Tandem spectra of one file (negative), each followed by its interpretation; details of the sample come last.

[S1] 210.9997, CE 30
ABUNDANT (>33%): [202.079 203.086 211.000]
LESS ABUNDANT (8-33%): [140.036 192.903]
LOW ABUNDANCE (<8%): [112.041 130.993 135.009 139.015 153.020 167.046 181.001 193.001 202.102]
Likely formula C7H4N2O6 ([M-H]-, ion C7H3N2O6-). Some main peaks are unassigned, so the spectrum may be mixed. The spectrum may be mixed. Observed at 9.7 min.

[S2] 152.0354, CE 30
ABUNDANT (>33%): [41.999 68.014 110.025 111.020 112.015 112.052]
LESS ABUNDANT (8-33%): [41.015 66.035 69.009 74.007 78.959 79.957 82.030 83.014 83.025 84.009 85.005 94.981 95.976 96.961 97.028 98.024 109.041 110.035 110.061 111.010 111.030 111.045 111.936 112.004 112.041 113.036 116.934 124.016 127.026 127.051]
Likely formula C7H7NO3 ([M-H]-, ion C7H6NO3-). Some main peaks are unassigned, so the spectrum may be mixed. The spectrum may be mixed. Observed at 9.7 min.

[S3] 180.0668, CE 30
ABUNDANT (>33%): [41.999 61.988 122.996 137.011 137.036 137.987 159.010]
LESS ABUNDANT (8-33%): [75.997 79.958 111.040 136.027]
Ion formula probably C9H10NO3-. This scan alone may not settle the call. The spectrum may be mixed. Observed at 9.7 min.

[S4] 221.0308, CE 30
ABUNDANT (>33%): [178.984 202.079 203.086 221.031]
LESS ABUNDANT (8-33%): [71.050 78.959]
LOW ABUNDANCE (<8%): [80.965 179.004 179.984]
Neutral losses: C3H6 to 178.984. No confident formula. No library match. Observed at 9.7 min.

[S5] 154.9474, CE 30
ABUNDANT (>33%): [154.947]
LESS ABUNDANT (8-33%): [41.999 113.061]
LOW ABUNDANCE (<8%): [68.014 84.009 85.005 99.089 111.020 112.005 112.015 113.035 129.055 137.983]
No confident formula. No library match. Observed at 9.7 min.

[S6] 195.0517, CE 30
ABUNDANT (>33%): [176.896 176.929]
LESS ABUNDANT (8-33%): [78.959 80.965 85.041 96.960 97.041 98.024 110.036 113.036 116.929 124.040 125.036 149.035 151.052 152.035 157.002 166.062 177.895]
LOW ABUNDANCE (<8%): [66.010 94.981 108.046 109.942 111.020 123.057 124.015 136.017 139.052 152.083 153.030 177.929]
Small ions: 152.035 C7H6NO3-, 149.035 C7H5N2O2-, 139.052 C6H7N2O2-, 125.036 C5H5N2O2-, 124.040 C6H6NO2-, 123.057 C6H7N2O-, 113.036 C4H5N2O2-, 111.020 C4H3N2O2-, 110.036 C4H4N3O-, 98.024 C4H4NO2-, 97.041 C4H5N2O-, 85.041 C3H5N2O-. No confident formula. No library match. The spectrum may be mixed. Observed at 9.7 min.

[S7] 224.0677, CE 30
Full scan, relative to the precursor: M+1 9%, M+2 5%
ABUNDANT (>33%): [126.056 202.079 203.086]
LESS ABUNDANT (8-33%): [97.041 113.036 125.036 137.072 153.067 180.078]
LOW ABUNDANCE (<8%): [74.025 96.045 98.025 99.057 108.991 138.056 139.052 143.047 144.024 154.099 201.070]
Ion formula probably C9H10N3O4-. Observed at 9.8 min.

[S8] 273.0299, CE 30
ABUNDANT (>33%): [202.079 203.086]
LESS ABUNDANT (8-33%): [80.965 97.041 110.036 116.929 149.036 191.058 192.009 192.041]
Ion formula probably C8H9N4O5S-. Some main peaks are unassigned, so the spectrum may be mixed. Observed at 9.8 min.

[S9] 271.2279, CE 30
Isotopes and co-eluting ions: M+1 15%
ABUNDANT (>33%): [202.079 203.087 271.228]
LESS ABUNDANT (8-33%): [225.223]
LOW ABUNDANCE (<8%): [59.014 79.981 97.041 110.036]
Ion formula probably C16H31O3-. Some main peaks are unassigned, so the spectrum may be mixed. Observed at 9.8 min.

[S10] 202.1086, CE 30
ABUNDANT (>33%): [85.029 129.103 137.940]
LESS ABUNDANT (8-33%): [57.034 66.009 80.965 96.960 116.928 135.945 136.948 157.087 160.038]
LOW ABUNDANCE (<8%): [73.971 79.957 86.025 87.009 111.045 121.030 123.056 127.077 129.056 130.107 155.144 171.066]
Ion formula probably C9H16NO4-. This scan alone may not settle the call. Some main peaks are unassigned, so the spectrum may be mixed. The spectrum may be mixed. Observed at 9.8 min.

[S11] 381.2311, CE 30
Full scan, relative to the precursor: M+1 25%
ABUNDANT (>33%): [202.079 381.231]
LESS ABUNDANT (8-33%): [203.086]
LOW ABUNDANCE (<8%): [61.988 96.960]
Ranked ion formulas (unconfirmed): C18H37O6S- 0.31. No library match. Observed at 9.8 min.

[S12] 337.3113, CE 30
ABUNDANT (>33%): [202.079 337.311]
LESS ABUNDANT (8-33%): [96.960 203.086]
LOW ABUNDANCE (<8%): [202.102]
Composition C22H41O2-; not identified further. The spectrum may be mixed. Observed at 9.8 min.

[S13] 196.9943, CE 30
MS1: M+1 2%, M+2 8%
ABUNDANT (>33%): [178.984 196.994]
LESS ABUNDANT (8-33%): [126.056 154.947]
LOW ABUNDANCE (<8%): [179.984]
Neutral losses: H2O to 178.984, C3H6 to 154.947. Ranked ion formulas (unconfirmed): C5H9O4S2- 0.58. The first would be C5H10O4S2 as [M-H]-. Under C5H9O4S2-: peaks explained: 178.984 C5H7O3S2-, 154.947 C2H3O4S2-. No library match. Observed at 9.8 min.

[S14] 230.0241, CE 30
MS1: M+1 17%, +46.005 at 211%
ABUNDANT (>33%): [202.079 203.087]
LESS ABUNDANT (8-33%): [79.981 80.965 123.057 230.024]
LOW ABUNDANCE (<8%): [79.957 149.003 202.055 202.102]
Composition C7H8N3O4S-; not identified further. Some main peaks are unassigned, so the spectrum may be mixed. Observed at 9.8 min.

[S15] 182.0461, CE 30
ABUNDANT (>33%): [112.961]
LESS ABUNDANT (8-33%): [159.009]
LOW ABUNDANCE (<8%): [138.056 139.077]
Ion formula probably C8H8NO4-. Another ion of the same compound would help confirm this. Some main peaks are unassigned, so the spectrum may be mixed. The spectrum may be mixed. Observed at 9.8 min.

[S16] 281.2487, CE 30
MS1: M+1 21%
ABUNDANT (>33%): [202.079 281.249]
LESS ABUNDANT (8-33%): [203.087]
Ion formula probably C18H33O2-. Observed at 9.8 min.

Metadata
Mass spectrometer: Thermo Orbitrap Exploris 120
Sample metadata: run type: pooled QC; chromatography: HILIC; ACQUITY UPLC BEH Amide (150 x 2.1 mm, 1.7 μm); material: Tumor cells
Data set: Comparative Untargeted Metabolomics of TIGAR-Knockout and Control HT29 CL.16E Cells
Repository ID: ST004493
